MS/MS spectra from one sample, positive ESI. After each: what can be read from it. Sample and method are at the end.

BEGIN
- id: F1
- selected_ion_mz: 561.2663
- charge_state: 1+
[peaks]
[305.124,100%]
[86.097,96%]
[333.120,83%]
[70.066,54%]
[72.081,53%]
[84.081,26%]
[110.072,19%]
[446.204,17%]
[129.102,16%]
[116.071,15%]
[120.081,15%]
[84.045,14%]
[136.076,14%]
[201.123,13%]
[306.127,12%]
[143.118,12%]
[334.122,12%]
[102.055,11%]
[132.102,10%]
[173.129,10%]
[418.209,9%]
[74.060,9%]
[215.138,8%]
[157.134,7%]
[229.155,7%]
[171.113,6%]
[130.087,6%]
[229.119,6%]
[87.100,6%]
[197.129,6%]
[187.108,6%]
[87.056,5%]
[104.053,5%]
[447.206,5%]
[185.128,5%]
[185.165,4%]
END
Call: Low-mass fragments fit 86.097 C5H12N+, 72.081 C4H10N+, 70.066 C4H8N+. Often a marker: 86.097 (leucine or isoleucine immonium), 70.066 (proline immonium); isomers are possible. Candidate ion formulas, none certain: C25H41N2O12+ (score 0.08, explains 96%). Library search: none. RT = 2.3 min

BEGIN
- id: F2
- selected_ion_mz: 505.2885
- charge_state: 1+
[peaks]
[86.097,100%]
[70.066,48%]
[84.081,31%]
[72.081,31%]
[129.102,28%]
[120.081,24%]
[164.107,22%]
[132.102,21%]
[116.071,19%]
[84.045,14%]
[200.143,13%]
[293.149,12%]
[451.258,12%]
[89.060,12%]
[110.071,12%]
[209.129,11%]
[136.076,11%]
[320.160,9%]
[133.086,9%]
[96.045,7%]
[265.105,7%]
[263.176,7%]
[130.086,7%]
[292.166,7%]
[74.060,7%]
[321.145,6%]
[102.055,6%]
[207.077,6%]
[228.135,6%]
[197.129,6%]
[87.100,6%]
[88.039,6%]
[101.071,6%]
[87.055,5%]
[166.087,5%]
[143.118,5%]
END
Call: Neutral losses: 3 H2O to 451.258. Low-mass fragments fit 86.097 C5H12N+, 84.081 C5H10N+, 70.066 C4H8N+. Often a marker: 86.097 (leucine or isoleucine immonium), 84.081 (lysine or pipecolate immonium), 70.066 (proline immonium); isomers are possible. No confident formula. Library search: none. RT = 2.3 min

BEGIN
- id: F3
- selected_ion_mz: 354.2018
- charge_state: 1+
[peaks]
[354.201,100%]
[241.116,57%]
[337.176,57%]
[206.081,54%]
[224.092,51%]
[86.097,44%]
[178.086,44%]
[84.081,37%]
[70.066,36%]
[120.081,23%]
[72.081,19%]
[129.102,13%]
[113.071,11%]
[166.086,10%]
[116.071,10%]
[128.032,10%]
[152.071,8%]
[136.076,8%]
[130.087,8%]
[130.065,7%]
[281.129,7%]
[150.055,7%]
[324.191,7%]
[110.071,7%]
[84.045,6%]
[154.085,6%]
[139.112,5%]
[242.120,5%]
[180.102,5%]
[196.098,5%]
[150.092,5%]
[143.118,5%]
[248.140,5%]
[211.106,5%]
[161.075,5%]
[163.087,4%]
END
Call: Neutral losses: NH3 to 337.176, CH2O to 324.191. Best ion formula, uncertain: C17H28N3O5+. Another ion of the same compound would help confirm this. Confidence 0.87. RT = 2.3 min

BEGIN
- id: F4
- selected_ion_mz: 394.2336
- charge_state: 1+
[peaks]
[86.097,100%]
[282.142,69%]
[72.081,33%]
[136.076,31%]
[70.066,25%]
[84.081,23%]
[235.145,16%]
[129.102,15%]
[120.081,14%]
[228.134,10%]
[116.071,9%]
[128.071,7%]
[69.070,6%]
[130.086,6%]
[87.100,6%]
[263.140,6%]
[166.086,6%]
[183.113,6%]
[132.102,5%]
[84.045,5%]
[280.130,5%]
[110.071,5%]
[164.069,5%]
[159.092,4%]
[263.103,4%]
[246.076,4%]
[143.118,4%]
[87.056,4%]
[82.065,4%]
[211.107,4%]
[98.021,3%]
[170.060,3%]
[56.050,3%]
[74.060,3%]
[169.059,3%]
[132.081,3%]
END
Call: Peaks explained: 136.076 C8H10NO+, 86.097 C5H12N+, 72.081 C4H10N+, 70.066 C4H8N+. Tentatively Tyr-Val-Ile, CCC(C)C(NC(=O)C(NC(=O)C(N)Cc1ccc(O)cc1)C(C)C)C(=O)O or a related isomer (C20H31N3O5, [M+H]+). Confidence 0.51. RT = 2.3 min.
Candidates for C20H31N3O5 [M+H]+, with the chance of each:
  Tyr-Val-Ile, CCC(C)C(NC(=O)C(NC(=O)C(N)Cc1ccc(O)cc1)C(C)C)C(=O)O: 0.20
  Tyr-Val-Leu, CC(C)CC(NC(=O)C(NC(=O)C(N)Cc1ccc(O)cc1)C(C)C)C(=O)O: 0.04
  not listed: 0.76

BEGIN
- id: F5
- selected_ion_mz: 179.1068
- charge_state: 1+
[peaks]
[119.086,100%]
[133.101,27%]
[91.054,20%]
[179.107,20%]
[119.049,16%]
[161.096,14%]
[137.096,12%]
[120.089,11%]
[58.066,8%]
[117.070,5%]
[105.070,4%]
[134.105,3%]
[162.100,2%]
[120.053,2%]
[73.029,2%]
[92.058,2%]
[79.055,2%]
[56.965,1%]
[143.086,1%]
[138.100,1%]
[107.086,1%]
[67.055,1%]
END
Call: Neutral losses: H2O to 161.096, C2H2O to 137.096, CH2O2 to 133.101, C2H4O2 to 119.086. Fragment formulas: 161.096 C11H13O+, 137.096 C9H13O+, 133.101 C10H13+, 119.086 C9H11+, 119.049 C8H7O+, 91.054 C7H7+. Likely formula C11H14O2 ([M+H]+, ion C11H15O2+). Confidence 0.77. RT = 2.3 min

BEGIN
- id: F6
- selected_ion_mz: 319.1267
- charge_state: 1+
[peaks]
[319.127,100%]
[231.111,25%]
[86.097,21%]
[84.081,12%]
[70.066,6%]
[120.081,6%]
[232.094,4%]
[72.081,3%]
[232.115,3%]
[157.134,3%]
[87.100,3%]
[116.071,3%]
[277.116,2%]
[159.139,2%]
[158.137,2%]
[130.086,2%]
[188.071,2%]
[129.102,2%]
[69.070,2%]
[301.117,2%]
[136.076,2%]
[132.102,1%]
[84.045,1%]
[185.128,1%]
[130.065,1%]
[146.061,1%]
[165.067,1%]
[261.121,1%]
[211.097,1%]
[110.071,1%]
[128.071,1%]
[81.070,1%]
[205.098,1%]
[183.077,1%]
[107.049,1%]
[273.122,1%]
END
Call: Best ion formula, uncertain: C14H20N2NaO5+. Confidence 0.59. RT = 2.3 min

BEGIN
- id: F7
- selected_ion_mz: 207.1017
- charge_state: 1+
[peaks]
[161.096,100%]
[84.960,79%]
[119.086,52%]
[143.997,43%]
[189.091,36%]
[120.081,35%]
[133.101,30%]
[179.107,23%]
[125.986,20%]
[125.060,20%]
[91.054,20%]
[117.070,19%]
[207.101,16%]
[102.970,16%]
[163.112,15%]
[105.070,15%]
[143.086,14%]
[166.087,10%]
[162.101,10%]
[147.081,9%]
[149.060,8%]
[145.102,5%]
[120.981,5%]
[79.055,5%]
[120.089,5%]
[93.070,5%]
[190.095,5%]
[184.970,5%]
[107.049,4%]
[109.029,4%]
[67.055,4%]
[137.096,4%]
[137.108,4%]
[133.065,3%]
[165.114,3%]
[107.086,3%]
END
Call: Neutral losses: H2O to 189.091, CO to 179.107, CH2O2 to 161.096, C2H2O3 to 133.101. Low-mass fragments fit 133.101 C10H13+, 119.086 C9H11+, 91.054 C7H7+. Often a marker: 91.054 (benzyl or tropylium); isomers are possible. No confident formula. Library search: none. RT = 2.3 min

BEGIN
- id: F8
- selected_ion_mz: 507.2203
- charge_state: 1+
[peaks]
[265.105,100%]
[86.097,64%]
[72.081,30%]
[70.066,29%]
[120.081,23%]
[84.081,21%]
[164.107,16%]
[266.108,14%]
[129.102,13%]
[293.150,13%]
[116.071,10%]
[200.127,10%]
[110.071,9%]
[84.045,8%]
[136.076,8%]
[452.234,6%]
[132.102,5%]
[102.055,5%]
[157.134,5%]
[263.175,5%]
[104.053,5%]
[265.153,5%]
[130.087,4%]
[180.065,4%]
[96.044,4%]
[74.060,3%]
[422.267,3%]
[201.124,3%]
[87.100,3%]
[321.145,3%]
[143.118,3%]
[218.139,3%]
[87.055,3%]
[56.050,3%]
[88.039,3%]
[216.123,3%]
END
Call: Low-mass fragments fit 86.097 C5H12N+, 72.081 C4H10N+, 70.066 C4H8N+. Often a marker: 86.097 (leucine or isoleucine immonium), 70.066 (proline immonium); isomers are possible. No confident formula. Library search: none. RT = 2.3 min

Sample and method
Organism or sample type: Mus musculus
MS platform: QExactive
Strain: DBA/2J
Material: feces
Time: 2 weeks
Project: Mouse Paroxetine administration
